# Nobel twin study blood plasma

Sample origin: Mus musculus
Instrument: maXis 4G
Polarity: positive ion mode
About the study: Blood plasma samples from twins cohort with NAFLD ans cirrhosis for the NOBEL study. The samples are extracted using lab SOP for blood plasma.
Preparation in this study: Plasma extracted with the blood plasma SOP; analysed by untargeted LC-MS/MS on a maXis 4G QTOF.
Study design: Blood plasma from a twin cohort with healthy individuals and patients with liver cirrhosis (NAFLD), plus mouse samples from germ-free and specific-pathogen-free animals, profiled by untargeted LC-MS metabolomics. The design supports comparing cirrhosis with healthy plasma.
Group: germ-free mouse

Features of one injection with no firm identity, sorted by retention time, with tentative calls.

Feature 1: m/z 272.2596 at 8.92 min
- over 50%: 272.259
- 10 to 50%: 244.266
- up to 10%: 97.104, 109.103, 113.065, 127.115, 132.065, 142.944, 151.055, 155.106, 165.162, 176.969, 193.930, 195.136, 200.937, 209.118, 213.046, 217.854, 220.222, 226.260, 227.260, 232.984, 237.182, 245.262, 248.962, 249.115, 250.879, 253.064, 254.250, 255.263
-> Best ion formula, uncertain: C16H34NO2+. A better scan would help confirm this.

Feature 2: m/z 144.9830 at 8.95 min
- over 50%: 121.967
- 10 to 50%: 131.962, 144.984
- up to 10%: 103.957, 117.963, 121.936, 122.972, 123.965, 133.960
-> Likely chromium adduct ion: CrC2H7NO3+. A better scan would help confirm this. (p = 0.84)

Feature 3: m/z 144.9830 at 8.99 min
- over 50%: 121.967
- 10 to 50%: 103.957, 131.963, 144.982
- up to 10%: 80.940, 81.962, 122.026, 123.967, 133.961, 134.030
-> Likely chromium adduct ion: CrC2H7NO3+. A better scan would help confirm this. (p = 0.84)

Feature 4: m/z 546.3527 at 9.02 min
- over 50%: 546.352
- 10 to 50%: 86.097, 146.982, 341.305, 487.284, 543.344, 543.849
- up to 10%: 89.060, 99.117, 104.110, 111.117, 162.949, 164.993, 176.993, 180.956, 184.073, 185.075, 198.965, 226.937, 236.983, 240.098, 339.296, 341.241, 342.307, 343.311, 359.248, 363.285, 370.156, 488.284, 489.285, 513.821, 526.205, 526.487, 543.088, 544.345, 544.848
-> Fragments with one fitting formula: 99.117 C7H15+, 89.060 C4H9O2+, 86.097 C5H12N+.

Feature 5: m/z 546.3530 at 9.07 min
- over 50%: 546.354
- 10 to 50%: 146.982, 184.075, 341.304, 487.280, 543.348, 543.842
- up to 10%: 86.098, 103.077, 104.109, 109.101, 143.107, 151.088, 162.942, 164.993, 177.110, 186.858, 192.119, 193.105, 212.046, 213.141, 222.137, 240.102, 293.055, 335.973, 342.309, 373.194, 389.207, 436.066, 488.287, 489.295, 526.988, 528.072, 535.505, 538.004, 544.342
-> Likely the lipid LPC 18:0 (C26H54NO7P, [M+Na]+).

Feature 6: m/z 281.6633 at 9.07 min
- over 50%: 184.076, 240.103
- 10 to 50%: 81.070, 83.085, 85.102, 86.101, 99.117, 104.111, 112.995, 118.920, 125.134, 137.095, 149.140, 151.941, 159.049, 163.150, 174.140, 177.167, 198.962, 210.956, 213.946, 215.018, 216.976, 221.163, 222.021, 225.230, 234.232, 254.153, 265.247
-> Unknown.

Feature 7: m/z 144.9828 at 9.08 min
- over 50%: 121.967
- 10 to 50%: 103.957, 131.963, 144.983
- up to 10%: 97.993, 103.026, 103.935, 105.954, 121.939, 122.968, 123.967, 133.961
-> Best ion formula, uncertain: C5H2N2NaS+. This spectrum alone may not be enough to confirm it. Much of the strong signal is not assigned to this ion.

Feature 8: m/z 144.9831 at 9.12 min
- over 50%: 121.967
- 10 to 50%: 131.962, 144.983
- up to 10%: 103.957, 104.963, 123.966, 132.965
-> Best ion formula, uncertain: C5H2N2NaS+. This spectrum alone may not be enough to confirm it. Much of the strong signal is not assigned to this ion.

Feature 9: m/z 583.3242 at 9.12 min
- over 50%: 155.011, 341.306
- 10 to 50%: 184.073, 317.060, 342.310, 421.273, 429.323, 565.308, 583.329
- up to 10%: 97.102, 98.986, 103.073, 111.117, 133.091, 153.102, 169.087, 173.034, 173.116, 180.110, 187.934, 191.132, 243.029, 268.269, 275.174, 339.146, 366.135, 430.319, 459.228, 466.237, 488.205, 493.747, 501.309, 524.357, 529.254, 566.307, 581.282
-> A weak lead: LPI 18:0, C27H53O12P, [M+H-H2O]+. (p = 0.58).
Peak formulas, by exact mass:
  97.102 = C7H13+
  111.117 = C8H15+
  155.011 = C3H8O5P+
  169.087 = C9H13O3+
  243.029 = C13H7O5+
  341.306 = C21H41O3+
  421.273 = C21H42O6P+
  429.323 = C24H45O6+
  583.329 = C27H52O11P+ precursor

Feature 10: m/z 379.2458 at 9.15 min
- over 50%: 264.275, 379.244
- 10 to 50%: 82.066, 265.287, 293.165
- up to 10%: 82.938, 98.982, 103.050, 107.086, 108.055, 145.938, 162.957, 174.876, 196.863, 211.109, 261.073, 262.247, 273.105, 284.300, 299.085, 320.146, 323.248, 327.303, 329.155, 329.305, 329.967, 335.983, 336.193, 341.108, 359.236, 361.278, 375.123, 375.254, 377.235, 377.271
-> Fragments with one fitting formula: 107.086 C8H11+, 103.050 C3H7N2O2+, 82.066 C5H8N+.

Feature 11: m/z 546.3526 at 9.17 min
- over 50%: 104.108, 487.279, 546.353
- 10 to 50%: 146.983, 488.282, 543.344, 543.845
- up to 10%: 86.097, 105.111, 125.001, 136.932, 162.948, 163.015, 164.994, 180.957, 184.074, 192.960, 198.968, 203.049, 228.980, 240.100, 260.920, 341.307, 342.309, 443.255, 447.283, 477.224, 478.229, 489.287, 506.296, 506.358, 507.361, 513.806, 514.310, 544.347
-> A weak lead: LPC 18:0, C26H54NO7P, [M+Na]+.

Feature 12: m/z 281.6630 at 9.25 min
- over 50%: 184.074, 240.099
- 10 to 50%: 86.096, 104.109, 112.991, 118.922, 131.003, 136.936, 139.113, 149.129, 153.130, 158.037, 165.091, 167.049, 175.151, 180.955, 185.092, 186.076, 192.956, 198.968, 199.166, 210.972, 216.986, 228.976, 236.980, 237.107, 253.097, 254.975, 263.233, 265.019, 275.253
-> Unassigned.

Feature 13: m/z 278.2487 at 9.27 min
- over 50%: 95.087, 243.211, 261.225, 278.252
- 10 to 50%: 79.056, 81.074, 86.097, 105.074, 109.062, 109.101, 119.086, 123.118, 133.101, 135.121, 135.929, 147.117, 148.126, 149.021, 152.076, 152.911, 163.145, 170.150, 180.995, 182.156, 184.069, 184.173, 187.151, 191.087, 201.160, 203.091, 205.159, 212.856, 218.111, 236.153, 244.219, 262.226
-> Losses from the precursor: NH3 to 261.225. Fragments with one fitting formula: 147.117 C11H15+, 123.118 C9H15+, 119.086 C9H11+, 109.101 C8H13+, 86.097 C5H12N+. Often a marker: 86.097 (leucine or isoleucine immonium); isomers are possible.

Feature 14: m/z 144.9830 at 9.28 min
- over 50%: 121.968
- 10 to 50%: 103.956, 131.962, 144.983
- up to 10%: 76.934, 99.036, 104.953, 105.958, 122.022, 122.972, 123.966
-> Best ion formula, uncertain: C5H2N2NaS+. This spectrum alone may not be enough to confirm it. Much of the strong signal is not assigned to this ion.

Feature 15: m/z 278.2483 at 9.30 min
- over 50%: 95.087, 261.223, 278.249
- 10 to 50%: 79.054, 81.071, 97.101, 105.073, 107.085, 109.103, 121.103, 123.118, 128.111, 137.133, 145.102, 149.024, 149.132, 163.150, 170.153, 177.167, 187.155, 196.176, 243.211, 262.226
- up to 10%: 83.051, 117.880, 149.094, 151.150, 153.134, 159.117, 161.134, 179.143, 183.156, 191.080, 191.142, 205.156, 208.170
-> Composition C18H32NO+; not identified further. A better scan would help confirm this.

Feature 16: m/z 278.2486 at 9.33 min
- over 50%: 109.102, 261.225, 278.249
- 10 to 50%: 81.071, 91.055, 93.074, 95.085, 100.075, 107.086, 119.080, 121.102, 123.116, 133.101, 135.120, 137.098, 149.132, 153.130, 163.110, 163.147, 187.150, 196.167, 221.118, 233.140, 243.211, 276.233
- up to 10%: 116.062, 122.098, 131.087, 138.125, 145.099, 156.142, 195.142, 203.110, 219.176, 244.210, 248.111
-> Best ion formula, uncertain: C18H32NO+.
